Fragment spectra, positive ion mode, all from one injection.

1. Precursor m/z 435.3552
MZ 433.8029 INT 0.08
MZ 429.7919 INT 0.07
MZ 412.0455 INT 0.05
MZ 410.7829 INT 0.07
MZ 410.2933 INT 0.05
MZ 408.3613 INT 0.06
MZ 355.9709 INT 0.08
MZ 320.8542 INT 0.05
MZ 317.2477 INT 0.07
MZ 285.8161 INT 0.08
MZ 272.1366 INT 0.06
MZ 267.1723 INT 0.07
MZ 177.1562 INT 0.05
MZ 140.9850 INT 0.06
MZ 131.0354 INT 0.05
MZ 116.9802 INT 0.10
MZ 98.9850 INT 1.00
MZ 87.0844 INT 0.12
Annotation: Tentative composition C24H48N2NaO3+. A better scan would help confirm this. tR 7.5 min.

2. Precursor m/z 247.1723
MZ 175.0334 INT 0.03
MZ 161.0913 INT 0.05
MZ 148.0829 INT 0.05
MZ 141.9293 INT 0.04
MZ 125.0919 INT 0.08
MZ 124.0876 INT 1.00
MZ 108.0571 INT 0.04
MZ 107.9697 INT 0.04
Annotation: The ion at 124.0876 would be the monomer if this is a proton-bound dimer. Formula candidates: C13H27O2S+ (36% of fragment height). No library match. tR 7.5 min.

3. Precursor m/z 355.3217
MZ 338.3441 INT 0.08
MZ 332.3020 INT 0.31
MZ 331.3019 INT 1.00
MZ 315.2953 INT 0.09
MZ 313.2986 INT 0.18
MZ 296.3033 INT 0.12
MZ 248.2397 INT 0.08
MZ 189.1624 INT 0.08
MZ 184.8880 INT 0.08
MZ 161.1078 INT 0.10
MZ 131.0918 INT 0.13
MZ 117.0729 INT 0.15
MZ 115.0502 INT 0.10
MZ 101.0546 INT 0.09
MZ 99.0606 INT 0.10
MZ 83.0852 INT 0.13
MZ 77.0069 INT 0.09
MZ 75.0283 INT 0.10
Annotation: By mass alone: 83.0852 C6H11+. No confident formula. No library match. tR 7.5 min.

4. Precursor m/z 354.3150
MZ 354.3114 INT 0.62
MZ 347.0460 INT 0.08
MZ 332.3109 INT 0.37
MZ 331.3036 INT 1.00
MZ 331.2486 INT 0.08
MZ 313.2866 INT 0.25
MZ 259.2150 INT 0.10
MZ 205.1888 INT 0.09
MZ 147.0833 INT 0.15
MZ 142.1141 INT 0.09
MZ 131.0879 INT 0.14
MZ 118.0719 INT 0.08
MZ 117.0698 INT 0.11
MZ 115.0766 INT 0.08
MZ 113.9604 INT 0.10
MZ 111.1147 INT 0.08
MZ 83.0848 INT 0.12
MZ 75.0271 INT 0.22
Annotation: Tentative composition C23H41NNa+. This ion alone may not settle the call. Some main peaks are unassigned, so the spectrum may be mixed. tR 7.6 min.

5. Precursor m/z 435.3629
MZ 433.2535 INT 0.06
MZ 353.3241 INT 0.08
MZ 283.2587 INT 0.06
MZ 267.1695 INT 0.07
MZ 230.9780 INT 0.07
MZ 228.0423 INT 0.04
MZ 213.0059 INT 0.06
MZ 199.0730 INT 0.06
MZ 199.0101 INT 0.06
MZ 197.0084 INT 0.05
MZ 180.0086 INT 0.07
MZ 140.0010 INT 0.10
MZ 116.9974 INT 0.07
MZ 100.9935 INT 0.06
MZ 98.9839 INT 1.00 H4O4P+
Annotation: Tentatively Tris(2-ethylhexyl)phosphate, CCCCC(CC)COP(=O)(OCC(CC)CCCC)OCC(CC)CCCC (C24H51O4P, [M+H]+). Class: Organic phosphoric acids and derivatives. A better scan would help confirm this. (p = 0.57). tR 7.6 min.
Candidates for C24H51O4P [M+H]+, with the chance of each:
0.57 Tris(2-ethylhexyl)phosphate, CCCCC(CC)COP(=O)(OCC(CC)CCCC)OCC(CC)CCCC
0.06 dodecyl dihexyl phosphate, CCCCCCCCCCCCOP(=O)(OCCCCCC)OCCCCCC
0.05 trioctyl phosphate, CCCCCCCCOP(=O)(OCCCCCCCC)OCCCCCCCC
0.32 none of these

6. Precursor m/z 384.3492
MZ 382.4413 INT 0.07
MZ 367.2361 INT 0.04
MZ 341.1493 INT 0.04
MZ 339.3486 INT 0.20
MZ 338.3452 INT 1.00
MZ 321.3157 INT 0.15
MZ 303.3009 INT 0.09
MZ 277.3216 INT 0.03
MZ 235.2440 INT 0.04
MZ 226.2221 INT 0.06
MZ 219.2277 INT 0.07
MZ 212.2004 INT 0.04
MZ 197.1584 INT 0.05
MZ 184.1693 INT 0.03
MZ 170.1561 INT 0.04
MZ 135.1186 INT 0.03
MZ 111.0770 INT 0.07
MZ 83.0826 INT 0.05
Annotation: The ion is C23H46NO3+. A better scan would help confirm this. tR 7.7 min.

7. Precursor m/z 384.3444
MZ 365.2133 INT 0.06
MZ 339.3422 INT 0.22
MZ 339.3071 INT 0.09
MZ 338.3424 INT 1.00 C22H44NO+ loss of CH2O2
MZ 337.3094 INT 0.07 C22H41O2+ loss of CH5NO
MZ 324.3234 INT 0.06 C21H42NO+ loss of C2H4O2
MZ 324.2592 INT 0.06
MZ 321.3205 INT 0.11
MZ 283.1592 INT 0.06
MZ 265.2563 INT 0.08
MZ 226.8199 INT 0.09
MZ 170.1557 INT 0.09
MZ 149.1007 INT 0.07
MZ 142.1240 INT 0.08
MZ 135.1223 INT 0.10
MZ 123.1228 INT 0.07
MZ 97.1023 INT 0.29
MZ 81.0698 INT 0.07 C6H9+
Annotation: The ion is C23H46NO3+. A better scan would help confirm this. (p = 0.95). tR 7.7 min.

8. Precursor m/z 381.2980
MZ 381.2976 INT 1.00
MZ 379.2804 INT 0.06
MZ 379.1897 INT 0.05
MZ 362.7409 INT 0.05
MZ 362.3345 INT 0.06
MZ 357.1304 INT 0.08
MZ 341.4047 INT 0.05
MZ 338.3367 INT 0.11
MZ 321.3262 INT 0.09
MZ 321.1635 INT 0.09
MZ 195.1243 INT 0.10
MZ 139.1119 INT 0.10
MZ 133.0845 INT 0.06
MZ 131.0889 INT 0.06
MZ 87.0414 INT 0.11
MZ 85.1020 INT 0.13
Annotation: Tentative composition C21H42NaO4+. A better scan would help confirm this. tR 7.8 min.

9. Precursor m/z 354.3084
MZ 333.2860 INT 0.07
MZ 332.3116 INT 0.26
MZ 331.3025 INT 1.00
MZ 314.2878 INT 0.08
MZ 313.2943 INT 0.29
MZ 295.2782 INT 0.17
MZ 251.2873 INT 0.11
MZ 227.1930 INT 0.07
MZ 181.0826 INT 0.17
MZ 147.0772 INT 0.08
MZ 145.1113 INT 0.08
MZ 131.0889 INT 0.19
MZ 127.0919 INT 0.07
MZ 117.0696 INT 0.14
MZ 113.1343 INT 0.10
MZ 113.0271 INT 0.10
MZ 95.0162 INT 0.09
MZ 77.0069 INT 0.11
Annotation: By mass alone: 117.0696 C9H9+. No confident formula. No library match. tR 7.9 min.

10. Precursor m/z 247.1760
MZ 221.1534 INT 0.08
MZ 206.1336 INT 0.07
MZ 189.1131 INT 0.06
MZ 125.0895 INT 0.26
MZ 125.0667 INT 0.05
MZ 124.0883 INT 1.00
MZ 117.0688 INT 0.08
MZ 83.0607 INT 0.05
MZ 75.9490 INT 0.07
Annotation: By mass alone: 83.0607 C4H7N2+. Formula candidates: C10H23N4O3+ (53% of fragment height). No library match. tR 8.0 min.

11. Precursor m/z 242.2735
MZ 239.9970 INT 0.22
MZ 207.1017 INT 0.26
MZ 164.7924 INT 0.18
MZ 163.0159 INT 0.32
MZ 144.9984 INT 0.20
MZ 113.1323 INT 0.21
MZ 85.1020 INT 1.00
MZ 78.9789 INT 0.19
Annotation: No confident formula. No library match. tR 8.1 min.

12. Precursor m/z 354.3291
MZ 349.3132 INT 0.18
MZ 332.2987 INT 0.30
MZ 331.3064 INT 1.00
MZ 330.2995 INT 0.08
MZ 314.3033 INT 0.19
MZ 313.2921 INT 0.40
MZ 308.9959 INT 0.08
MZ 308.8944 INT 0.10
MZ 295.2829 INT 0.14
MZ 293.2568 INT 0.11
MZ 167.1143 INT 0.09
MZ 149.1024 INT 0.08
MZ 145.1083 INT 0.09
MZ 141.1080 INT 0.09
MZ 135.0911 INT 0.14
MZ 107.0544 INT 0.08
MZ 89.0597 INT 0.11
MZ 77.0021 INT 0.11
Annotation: By mass alone: 135.0911 C8H11N2+, 89.0597 C4H9O2+. No confident formula. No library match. tR 8.2 min.

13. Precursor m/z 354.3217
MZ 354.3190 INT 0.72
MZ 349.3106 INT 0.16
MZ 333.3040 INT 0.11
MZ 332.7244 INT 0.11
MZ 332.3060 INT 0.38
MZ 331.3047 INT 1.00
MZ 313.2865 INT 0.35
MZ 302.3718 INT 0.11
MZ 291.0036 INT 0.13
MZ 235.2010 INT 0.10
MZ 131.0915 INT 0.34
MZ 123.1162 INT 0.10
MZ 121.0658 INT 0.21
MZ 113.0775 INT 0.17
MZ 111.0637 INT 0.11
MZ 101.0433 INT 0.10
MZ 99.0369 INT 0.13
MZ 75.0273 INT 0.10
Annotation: By mass alone: 123.1162 C9H15+. No confident formula. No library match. tR 8.2 min.

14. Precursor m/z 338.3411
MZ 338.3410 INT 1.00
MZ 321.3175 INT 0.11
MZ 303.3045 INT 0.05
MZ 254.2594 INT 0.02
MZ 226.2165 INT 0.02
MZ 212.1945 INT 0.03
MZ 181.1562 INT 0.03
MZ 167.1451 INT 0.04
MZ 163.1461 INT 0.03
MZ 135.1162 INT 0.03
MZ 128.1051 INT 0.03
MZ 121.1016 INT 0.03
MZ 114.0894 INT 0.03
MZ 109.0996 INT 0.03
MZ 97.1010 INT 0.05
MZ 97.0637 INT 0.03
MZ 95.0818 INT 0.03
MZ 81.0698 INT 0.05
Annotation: Tentative composition C22H44NO+. A better scan would help confirm this. tR 8.4 min.

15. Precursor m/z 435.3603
MZ 116.9960 INT 0.10
MZ 98.9843 INT 1.00 H4O4P+
Annotation: Tentatively Tris(2-ethylhexyl)phosphate, CCCCC(CC)COP(=O)(OCC(CC)CCCC)OCC(CC)CCCC (C24H51O4P, [M+H]+). Class: Organic phosphoric acids and derivatives. (p = 0.66). tR 8.5 min.
Candidates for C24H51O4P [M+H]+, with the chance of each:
0.66 Tris(2-ethylhexyl)phosphate, CCCCC(CC)COP(=O)(OCC(CC)CCCC)OCC(CC)CCCC
0.05 dodecyl dihexyl phosphate, CCCCCCCCCCCCOP(=O)(OCCCCCC)OCCCCCC
0.29 none of these

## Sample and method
MS platform: maXis
Study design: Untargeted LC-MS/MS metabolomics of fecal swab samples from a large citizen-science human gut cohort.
Run type: blank
Study: AmericanGut3K dataset
MassIVE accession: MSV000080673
